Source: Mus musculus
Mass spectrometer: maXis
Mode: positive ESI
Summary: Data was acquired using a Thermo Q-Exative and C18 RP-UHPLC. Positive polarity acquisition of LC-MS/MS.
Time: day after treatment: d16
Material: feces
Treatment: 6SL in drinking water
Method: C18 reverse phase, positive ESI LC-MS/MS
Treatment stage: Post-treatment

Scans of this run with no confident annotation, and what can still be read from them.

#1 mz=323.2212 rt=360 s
95.0875 8
107.0845 8 C8H11+
109.0665 12
119.0829 10
121.0994 10
123.0435 100 C7H7O2+
124.0457 11
137.0612 10
149.0952 10 C10H13O+
153.0216 9
163.0734 22
173.1340 8
177.0947 10
193.0780 8
Annotation: Tentative composition C19H31O4+.

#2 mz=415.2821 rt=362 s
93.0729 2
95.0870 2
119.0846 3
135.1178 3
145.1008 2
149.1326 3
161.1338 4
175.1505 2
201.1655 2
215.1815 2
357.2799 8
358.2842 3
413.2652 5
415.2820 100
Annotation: Ion formula C24H40NaO4+; adduct and structure open. A better scan would help confirm this.

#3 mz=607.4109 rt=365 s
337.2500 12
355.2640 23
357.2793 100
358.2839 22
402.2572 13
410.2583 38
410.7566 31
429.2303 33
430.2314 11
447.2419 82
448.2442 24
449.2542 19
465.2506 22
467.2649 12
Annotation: No formula scored well. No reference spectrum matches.

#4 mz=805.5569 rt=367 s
357.2770 3
413.2656 100
414.2690 25
415.2806 55 C24H40NaO4+
416.2835 11
417.2892 2
433.2918 6
Annotation: Tentatively CC(CCC(=O)O)C1CCC2C3C(O)CC4CC(OC(=O)CCC(C)C5CCC6C7C(O)CC8CC(O)CCC8(C)C7CC(O)C56C)CCC4(C)C3CCC12C or a related isomer (C48H78O8, [M+Na]+). This ion alone may not settle the call.

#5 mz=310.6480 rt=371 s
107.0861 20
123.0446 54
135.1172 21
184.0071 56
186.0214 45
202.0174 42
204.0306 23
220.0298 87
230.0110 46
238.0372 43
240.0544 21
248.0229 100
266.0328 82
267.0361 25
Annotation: Low-mass fragments fit 107.0861 C8H11+. No formula scored well. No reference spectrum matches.

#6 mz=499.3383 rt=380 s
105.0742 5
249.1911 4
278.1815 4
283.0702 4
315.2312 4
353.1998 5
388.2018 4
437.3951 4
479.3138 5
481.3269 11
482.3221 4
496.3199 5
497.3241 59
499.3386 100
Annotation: Neutral losses: H2O to 481.3269. No formula scored well. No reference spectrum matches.

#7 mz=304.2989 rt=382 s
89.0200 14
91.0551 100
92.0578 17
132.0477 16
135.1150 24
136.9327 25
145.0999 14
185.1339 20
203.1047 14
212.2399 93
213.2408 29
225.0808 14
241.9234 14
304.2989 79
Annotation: Tentative composition C21H38N+. Some main peaks are unassigned, so the spectrum may be mixed.

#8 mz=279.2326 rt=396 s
81.0698 51 C6H9+
91.0539 46 C7H7+
93.0688 29 C7H9+
95.0849 100 C7H11+
96.0906 15
105.0692 21 C8H9+
107.0846 26 C8H11+
109.1007 43 C8H13+
119.0848 21 C9H11+
121.1004 27 C9H13+
131.0850 27 C10H11+
191.0849 23
203.0868 17
205.0979 16
Annotation: Probably FA 18:3, C18H30O2, as [M+H]+.

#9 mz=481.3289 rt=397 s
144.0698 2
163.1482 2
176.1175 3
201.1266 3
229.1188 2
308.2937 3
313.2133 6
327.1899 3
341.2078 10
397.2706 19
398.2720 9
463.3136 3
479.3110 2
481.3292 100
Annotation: Low-mass fragments fit 163.1482 C12H19+. No formula scored well. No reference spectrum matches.

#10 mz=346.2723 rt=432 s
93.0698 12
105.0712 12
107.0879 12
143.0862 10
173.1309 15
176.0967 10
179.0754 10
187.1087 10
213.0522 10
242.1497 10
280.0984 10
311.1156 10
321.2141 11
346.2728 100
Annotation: Tentative composition C20H37NNaO2+. A better scan would help confirm this.

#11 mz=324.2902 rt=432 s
81.0700 32 C6H9+
91.0536 22 C7H7+
93.0695 28 C7H9+
95.0852 100 C7H11+
105.0691 15 C8H9+
107.0851 25 C8H11+
109.1005 28 C8H13+
119.0845 32 C9H11+
123.1166 20 C9H15+
133.1024 22
135.1192 13
149.1314 19 C11H17+
293.2150 18
306.2784 65 C20H36NO+ (H2O lost)
Annotation: C20H38NO2+; most likely C20H37NO2 as [M+H]+. No structure assigned.

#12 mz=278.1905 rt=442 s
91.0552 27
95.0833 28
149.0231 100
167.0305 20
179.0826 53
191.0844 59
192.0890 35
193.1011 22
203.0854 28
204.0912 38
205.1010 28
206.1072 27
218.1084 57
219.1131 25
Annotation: Ion formula C20H24N+; adduct and structure open. A better scan would help confirm this. Some main peaks are unassigned, so the spectrum may be mixed.

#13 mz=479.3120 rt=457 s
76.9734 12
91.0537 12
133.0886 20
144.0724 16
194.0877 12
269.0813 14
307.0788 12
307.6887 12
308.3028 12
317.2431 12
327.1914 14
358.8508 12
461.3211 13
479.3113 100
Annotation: Tentative composition C29H44NaO4+. A better scan would help confirm this. Some main peaks are unassigned, so the spectrum may be mixed.

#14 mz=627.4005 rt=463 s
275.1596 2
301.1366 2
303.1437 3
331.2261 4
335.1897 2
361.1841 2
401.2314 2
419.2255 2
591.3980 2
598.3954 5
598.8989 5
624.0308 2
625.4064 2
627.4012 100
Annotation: No formula scored well. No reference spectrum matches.

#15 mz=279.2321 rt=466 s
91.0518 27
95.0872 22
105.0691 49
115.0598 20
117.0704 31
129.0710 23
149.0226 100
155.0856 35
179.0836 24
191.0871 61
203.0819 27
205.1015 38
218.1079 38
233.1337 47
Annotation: Tentative composition C18H31O2+. Some main peaks are unassigned, so the spectrum may be mixed.

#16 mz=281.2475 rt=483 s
81.0694 42 C6H9+
91.0550 35 C7H7+
93.0688 33 C7H9+
95.0844 100 C7H11+
105.0694 69 C8H9+
107.0846 36 C8H11+
109.0995 44
119.0847 49 C9H11+
121.1008 32 C9H13+
123.1178 32
133.1011 71 C10H13+
147.1180 43
149.0248 42
161.1321 31
Annotation: Ion formula C18H33O2+; adduct and structure open. A better scan would help confirm this.

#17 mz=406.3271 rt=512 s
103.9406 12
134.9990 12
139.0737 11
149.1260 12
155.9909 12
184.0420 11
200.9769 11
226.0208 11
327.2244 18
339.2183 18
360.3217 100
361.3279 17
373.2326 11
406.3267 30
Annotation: Tentative composition C23H45NNaO3+. This ion alone may not settle the call.

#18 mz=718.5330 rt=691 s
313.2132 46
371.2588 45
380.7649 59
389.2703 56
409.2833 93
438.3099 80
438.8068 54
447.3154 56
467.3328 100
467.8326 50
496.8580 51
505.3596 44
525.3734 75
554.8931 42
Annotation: Tentative composition C39H77NO8P+. A better scan would help confirm this.

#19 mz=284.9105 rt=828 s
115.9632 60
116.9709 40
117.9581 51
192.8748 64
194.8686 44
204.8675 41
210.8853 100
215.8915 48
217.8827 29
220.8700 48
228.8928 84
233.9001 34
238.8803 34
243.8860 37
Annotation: Reads as inorganic or metal-containing ion.
